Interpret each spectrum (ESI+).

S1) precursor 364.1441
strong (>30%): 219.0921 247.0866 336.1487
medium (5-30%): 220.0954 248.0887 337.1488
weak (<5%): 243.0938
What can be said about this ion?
No confident match or formula. Observed at 444 s.

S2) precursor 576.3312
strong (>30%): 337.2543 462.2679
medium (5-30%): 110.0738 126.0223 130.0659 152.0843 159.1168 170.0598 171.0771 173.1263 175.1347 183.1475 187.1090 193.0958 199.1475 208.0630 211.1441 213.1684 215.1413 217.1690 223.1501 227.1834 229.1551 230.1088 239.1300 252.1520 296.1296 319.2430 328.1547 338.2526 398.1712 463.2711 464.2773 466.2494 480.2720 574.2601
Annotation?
Small ions: 171.0771 C7H11N2O3+, 159.1168 C12H15+, 130.0659 C9H8N+. Observed at 525 s.

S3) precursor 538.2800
strong (>30%): 148.0048 [C2H7NNaO3S+] 282.2802 [C18H36NO+] 395.2514 [C22H37NO3S+•] 413.2636 484.2445 502.2587
medium (5-30%): 149.0065 281.2997 283.2866 284.2936 285.0021 299.3105 311.2954 [C20H39O2+] 337.2521 359.2317 377.2482 396.2560 414.2639 485.2443 499.2626 503.2629 520.2698 [C26H43NNaO6S+ (H2O lost)] 538.2820 [C26H45NNaO7S+ precursor]
weak (<5%): 111.0819 148.0469 150.0020 256.2635 [C16H34NO+] 310.1118 321.2426 338.2564 [C16H36NO6+] 395.1717 411.2485 463.2729 493.2147 535.1855 536.2824
Best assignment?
C26H45NNaO7S+; most likely C26H45NO7S as [M+Na]+. No structure assigned. Likely class: Steroids and steroid derivatives. Observed at 583 s.
Ranked candidates for C26H45NO7S [M+Na]+: CC(CCC(=O)NCCS(=O)(=O)O)C1CCC2C3(O)CCC4CC(O)CCC4(C)C3CC(O)C12C 0.21 | CC(CCC(=O)NCCS(=O)(=O)O)C1CCC2C3C(O)CC4CC(O)CCC4(C)C3(O)CCC12C 0.08 | CC(CCC(=O)NCCS(=O)(=O)O)C1CCC2C3C(O)CC4CC(O)CCC4(C)C3C(O)CC12C 0.08 | CC(CCC(=O)NCCS(=O)(=O)O)C1CCC2C3CC(O)C4CC(O)CCC4(C)C3CC(O)C12C 0.06 | other 0.57

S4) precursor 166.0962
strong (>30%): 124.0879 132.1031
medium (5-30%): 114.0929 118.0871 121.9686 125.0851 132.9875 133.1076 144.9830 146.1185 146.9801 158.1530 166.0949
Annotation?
Small ions: 118.0871 C5H12NO2+. Observed at 634 s.

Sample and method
Source: Cutibacterium acnes
Mass spectrometer: maXis
Medium: BHI liquid medium
Treatment: monoculture
Method: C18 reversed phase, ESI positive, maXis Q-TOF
Strain: KPA171202
Setting: anaerobic culture
Material: culture supernatant XAD16 extract
Data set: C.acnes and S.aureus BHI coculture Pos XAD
